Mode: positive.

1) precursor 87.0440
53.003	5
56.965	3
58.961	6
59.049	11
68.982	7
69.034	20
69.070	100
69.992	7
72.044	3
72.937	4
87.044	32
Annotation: Ion formula C4H7O2+; adduct and structure open. This scan alone may not settle the call. tR 2.0 min.

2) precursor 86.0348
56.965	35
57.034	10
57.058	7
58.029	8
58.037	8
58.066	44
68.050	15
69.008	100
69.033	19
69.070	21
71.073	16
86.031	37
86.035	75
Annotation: Likely formula C2H3N3O ([M+H]+, ion C2H4N3O+). tR 2.0 min.

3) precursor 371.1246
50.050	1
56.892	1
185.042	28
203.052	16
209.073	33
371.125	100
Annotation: Formula candidates: C14H24N2NaO6S+ (87% of fragment height). Losses from the precursor: C6H10O5 to 209.073. tR 2.0 min.

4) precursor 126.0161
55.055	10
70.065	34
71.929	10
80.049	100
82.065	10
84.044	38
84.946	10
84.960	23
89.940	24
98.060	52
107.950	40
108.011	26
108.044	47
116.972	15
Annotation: Best ion formula, uncertain: C3H5NNaO3+. Another ion of the same compound would help confirm this. Some main peaks are unassigned, so the spectrum may be mixed. tR 2.0 min.

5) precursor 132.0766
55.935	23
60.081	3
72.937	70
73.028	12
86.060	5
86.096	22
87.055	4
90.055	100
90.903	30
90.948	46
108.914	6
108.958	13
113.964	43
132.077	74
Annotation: [M+H]+ of C4H9N3O2, probably Creatine, CN(CC(=O)O)C(=N)N. Some main peaks are unassigned, so the spectrum may be mixed. tR 2.0 min.

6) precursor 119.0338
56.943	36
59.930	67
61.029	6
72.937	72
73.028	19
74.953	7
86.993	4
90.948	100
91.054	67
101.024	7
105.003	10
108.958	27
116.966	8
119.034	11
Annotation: Likely formula C4H6O4 ([M+H]+, ion C4H7O4+). Some main peaks are unassigned, so the spectrum may be mixed. tR 2.0 min.

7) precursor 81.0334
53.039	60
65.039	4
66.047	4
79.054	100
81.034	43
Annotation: Ion formula C5H5O+; adduct and structure open. tR 2.0 min.

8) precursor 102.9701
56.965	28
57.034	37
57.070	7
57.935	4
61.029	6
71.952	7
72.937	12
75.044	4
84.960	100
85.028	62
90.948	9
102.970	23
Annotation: Reads as inorganic or metal-containing ion. Confidence 0.80. tR 2.0 min.

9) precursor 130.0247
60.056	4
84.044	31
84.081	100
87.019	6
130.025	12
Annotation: Likely formula C3H3N3O3 ([M+H]+, ion C3H4N3O3+). Some main peaks are unassigned, so the spectrum may be mixed. tR 2.0 min.

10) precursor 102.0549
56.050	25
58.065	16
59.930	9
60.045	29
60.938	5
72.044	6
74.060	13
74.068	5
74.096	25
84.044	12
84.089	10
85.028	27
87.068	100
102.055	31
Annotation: Likely formula C4H7NO2 ([M+H]+, ion C4H8NO2+). tR 2.0 min.

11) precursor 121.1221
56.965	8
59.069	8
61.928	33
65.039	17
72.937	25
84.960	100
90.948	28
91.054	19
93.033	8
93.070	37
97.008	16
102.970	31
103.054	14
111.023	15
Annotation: Ion formula C6H17O2+; adduct and structure open. Another ion of the same compound would help confirm this. Some main peaks are unassigned, so the spectrum may be mixed. tR 2.0 min.

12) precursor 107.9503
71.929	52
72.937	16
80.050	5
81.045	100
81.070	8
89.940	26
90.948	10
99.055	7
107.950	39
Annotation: Reads as inorganic or metal-containing ion. Confidence 0.80. tR 2.1 min.

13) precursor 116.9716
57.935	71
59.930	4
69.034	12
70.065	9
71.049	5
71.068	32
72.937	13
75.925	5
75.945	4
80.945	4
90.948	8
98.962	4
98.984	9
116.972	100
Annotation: Unknown. tR 2.1 min.

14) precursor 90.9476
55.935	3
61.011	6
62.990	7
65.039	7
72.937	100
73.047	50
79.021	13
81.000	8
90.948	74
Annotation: Losses from the precursor: H2O to 72.937. tR 2.1 min.

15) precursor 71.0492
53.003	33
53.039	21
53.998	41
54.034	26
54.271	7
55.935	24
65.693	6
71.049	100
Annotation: Best ion formula, uncertain: C4H7O+. This scan alone may not settle the call. tR 2.1 min.

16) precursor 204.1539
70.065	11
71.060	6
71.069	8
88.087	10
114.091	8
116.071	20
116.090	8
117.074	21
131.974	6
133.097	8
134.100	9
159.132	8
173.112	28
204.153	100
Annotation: Ion formula C8H19N4O2+; adduct and structure open. The selected precursor is its M+1 isotope peak. tR 2.1 min.

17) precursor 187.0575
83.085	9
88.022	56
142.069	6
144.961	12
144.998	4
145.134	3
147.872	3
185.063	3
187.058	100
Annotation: Ion formula C6H12NaO5+; adduct and structure open. Another ion of the same compound would help confirm this. tR 2.1 min.

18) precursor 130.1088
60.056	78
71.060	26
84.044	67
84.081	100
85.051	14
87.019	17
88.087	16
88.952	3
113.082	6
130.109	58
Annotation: Likely formula C4H11N5 ([M+H]+, ion C4H12N5+). tR 2.1 min.

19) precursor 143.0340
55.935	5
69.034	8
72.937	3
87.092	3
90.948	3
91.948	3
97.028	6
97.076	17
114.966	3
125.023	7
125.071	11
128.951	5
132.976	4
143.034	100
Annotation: Likely formula C6H6O4 ([M+H]+, ion C6H7O4+). tR 2.1 min.

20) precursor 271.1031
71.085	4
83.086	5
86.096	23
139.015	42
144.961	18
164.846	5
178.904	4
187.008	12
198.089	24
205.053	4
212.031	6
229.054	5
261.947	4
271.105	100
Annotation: Low-mass fragments fit 86.096 C5H12N+, 71.085 C5H11+. tR 2.1 min.

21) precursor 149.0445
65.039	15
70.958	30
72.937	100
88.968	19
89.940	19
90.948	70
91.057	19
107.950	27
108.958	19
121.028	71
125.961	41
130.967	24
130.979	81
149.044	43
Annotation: Best ion formula, uncertain: C5H9O5+. Another ion of the same compound would help confirm this. tR 2.1 min.

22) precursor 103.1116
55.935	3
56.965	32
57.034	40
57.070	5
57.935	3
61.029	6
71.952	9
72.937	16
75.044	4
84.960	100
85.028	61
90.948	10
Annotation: Likely formula C6H14O ([M+H]+, ion C6H15O+). Some main peaks are unassigned, so the spectrum may be mixed. tR 2.1 min.

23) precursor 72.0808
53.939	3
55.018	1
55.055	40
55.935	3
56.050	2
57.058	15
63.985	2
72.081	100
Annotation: Likely formula C4H9N ([M+H]+, ion C4H10N+). Confidence 0.90. tR 2.1 min.
Candidates, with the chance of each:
- 0.37 Pyrrolidine, C1CCNC1 as [M+H]+
- 0.05 1-amino-2-methylpropan-2-ol, CC(C)(O)CN as [M+H-H2O]+
- 0.58 not listed
Fragment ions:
- 55.055 = C4H7+ loss of NH3
- 56.050 = C3H6N+ loss of CH4
- 72.081 = C4H10N+ precursor

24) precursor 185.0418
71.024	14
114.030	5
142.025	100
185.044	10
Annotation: Best ion formula, uncertain: C6H10NaO5+. This scan alone may not settle the call. tR 2.1 min.

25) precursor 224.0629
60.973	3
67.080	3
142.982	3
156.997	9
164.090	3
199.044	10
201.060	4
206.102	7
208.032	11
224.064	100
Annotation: Best ion formula, uncertain: C7H11N3NaO4+. Another ion of the same compound would help confirm this. tR 2.1 min.

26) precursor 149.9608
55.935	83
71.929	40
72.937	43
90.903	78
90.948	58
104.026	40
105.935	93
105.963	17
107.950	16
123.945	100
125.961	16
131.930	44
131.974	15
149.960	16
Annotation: Reads as inorganic or metal-containing ion. Confidence 0.80. tR 2.1 min.

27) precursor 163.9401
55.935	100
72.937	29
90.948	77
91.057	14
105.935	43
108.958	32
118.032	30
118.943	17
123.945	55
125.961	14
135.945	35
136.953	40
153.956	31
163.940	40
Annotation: Reads as inorganic or metal-containing ion. Confidence 0.80. tR 2.1 min.

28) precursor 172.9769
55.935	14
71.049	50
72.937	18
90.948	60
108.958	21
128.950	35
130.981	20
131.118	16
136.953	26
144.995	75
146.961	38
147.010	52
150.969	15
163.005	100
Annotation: Reads as inorganic or metal-containing ion. Confidence 0.65. tR 2.1 min.

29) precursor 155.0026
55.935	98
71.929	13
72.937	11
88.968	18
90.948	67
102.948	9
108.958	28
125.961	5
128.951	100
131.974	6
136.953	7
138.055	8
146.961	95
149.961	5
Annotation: Reads as inorganic or metal-containing ion. Confidence 0.80. tR 2.1 min.

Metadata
Organism or sample type: Homo sapiens
Sample metadata: material: serum; method: LC-MS/MS positive, data-dependent MS2 setting IE1
Title: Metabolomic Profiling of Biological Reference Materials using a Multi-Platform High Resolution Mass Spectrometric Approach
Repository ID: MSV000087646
